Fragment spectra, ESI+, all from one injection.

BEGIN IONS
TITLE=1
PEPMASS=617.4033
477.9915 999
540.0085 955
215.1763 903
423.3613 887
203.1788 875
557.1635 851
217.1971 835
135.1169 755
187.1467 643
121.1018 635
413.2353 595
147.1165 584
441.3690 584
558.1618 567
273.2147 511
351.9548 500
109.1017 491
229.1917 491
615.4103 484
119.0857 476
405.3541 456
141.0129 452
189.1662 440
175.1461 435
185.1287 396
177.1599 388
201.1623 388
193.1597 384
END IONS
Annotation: Best ion formula, uncertain: C36H57O8+. Retention 8.0 min.

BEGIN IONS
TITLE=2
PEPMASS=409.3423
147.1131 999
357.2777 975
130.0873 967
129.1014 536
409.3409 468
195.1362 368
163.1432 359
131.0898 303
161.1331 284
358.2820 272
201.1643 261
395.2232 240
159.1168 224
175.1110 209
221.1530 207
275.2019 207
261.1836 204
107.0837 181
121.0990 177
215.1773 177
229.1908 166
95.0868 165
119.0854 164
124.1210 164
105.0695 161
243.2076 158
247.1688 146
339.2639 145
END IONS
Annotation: Best ion formula, uncertain: C24H45N2O3+. Retention 8.3 min.

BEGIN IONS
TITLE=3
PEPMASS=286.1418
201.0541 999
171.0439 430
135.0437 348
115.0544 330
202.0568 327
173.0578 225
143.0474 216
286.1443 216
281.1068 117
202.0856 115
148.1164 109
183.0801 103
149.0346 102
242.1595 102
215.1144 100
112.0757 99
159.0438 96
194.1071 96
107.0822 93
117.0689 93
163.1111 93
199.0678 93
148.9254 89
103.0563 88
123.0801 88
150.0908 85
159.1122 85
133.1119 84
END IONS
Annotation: [M+H]+ of C17H19NO3, probably Piperine, O=C(C=CC=Cc1ccc2c(c1)OCO2)N1CCCCC1. Class: Benzodioxoles. (p = 0.79). Retention 7.6 min.
Peak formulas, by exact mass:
  112.0757 C6H10NO+ (piece *C(=O)N1CCCCC1)
  115.0544 C9H7+ (loss of C8H13NO3)
  117.0689 C9H9+ (loss of C8H11NO3)
  123.0801 C8H11O+ (loss of C9H9NO2)
  135.0437 C8H7O2+ (loss of C9H13NO)
  150.0908 C9H12NO+ (loss of C8H8O2)
  159.0438 C10H7O2+ (loss of C7H13NO)
  163.1111 C11H15O+ (loss of C6H5NO2)
  171.0439 C11H7O2+ (loss of C6H13NO)
  183.0801 C13H11O+ (loss of C4H9NO2)
  201.0541 C12H9O3+ (piece *C(=O)C=CC=Cc1ccc2c(c1)OCO2)
  202.0856 C12H12NO2+ (loss of C5H8O)
  286.1443 C17H20NO3+ (precursor)
Structure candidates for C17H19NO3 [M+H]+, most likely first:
  Piperine, O=C(C=CC=Cc1ccc2c(c1)OCO2)N1CCCCC1 79%
  O=C(C=CC=Cc1cccc2c1OCO2)N1CCCCC1 4%
  other 17%

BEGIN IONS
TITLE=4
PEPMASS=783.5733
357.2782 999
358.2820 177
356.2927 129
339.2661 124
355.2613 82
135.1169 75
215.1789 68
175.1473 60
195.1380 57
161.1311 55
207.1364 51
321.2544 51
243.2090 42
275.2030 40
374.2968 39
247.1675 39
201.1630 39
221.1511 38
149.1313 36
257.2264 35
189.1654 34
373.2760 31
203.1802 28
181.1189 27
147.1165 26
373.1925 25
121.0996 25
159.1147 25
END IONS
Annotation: Tentatively CC(CCC(=O)O)C1CCC2C3C(O)CC4CC(OC(=O)CCC(C)C5CCC6C7C(O)CC8CC(O)CCC8(C)C7CC(O)C56C)CCC4(C)C3CCC12C or a related isomer (C48H78O8, [M+H]+). (p = 0.51). Retention 7.3 min.
Peak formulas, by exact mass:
  135.1169 C10H15+
  161.1311 C12H17+
  175.1473 C13H19+
  195.1380 C12H19O2+
  207.1364 C13H19O2+
  215.1789 C16H23+
  243.2090 C18H27+
  339.2661 C24H35O+
  355.2613 C24H35O2+
  357.2782 C24H37O2+
Structure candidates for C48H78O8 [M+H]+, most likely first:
  CC(CCC(=O)O)C1CCC2C3C(O)CC4CC(OC(=O)CCC(C)C5CCC6C7C(O)CC8CC(O)CCC8(C)C7CC(O)C56C)CCC4(C)C3CCC12C 25%
  CC(CCC(=O)OC1CCC2(C)C(C1)CC(O)C1C2CC(O)C2(C)C(C(C)CCC(=O)O)CCC12)C1CCC2C3CCC4CC(O)CCC4(C)C3CC(O)C12C 10%
  CC(CCC(=O)OC1CCC2(C)C(C1)CC(O)C1C2CC(O)C2(C)C(C(C)CCC(=O)O)CCC12)C1CCC2C3C(O)CC4CC(O)CCC4(C)C3CCC12C 7%
  other 58%

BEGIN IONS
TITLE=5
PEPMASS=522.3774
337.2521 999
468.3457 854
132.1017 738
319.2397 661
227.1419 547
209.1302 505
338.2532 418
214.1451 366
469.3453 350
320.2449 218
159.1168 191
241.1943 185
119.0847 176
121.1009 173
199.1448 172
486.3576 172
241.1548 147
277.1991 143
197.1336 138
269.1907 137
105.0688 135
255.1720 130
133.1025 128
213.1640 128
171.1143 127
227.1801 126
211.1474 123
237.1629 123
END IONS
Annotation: Ion formula C30H52NO6+; adduct and structure open. Class: Steroids and steroid derivatives. (p = 1.00). Retention 7.6 min.
Peak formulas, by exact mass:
  105.0688 C8H9+
  119.0847 C9H11+
  121.1009 C9H13+
  132.1017 C6H14NO2+
  159.1168 C12H15+
  211.1474 C16H19+
  213.1640 C16H21+
  227.1419 C16H19O+
  227.1801 C17H23+
  237.1629 C18H21+
  241.1943 C18H25+
  255.1720 C18H23O+
  269.1907 C19H25O+
  277.1991 C14H29O5+
  468.3457 C30H46NO3+ (loss of 3 H2O)
  486.3576 C30H48NO4+ (loss of 2 H2O)

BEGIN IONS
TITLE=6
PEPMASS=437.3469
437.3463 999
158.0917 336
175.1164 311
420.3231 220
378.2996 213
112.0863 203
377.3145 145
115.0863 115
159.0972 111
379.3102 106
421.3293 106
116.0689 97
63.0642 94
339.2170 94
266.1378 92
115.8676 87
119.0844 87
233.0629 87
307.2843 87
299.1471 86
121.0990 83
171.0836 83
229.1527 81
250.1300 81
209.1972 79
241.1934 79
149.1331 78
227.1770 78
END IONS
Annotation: C24H45N4O3+; most likely C24H44N4O3 as [M+H]+. No structure assigned. Retention 8.5 min.

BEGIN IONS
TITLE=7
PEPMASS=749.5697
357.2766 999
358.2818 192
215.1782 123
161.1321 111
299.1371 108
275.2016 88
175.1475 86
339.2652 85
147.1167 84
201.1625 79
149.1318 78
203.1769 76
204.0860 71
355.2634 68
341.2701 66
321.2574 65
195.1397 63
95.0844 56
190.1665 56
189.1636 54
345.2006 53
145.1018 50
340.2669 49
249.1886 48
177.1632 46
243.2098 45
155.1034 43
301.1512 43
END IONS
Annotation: Best ion formula, uncertain: C48H77O6+. (p = 0.80). Retention 7.4 min.
Peak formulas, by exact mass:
  95.0844 C7H11+
  145.1018 C11H13+
  147.1167 C11H15+
  149.1318 C11H17+
  161.1321 C12H17+
  175.1475 C13H19+
  177.1632 C13H21+
  189.1636 C14H21+
  201.1625 C15H21+
  215.1782 C16H23+
  243.2098 C18H27+
  275.2016 C18H27O2+
  321.2574 C24H33+
  339.2652 C24H35O+
  355.2634 C24H35O2+
  357.2766 C24H37O2+

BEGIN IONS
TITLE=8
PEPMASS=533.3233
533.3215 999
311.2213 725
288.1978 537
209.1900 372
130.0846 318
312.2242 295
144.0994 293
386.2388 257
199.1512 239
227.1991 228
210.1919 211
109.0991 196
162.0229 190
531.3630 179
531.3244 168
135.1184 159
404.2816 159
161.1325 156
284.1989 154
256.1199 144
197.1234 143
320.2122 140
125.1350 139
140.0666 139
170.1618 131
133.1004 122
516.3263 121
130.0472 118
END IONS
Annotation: Neutral losses: C5H7NO3 to 404.2816. Small ions: 161.1325 C12H17+, 133.1004 C10H13+. No confident formula. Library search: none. Retention 7.5 min.

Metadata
Organisms in the study include: Homo sapiens, Rattus norvegicus
Mass spectrometer: maXis
Preparation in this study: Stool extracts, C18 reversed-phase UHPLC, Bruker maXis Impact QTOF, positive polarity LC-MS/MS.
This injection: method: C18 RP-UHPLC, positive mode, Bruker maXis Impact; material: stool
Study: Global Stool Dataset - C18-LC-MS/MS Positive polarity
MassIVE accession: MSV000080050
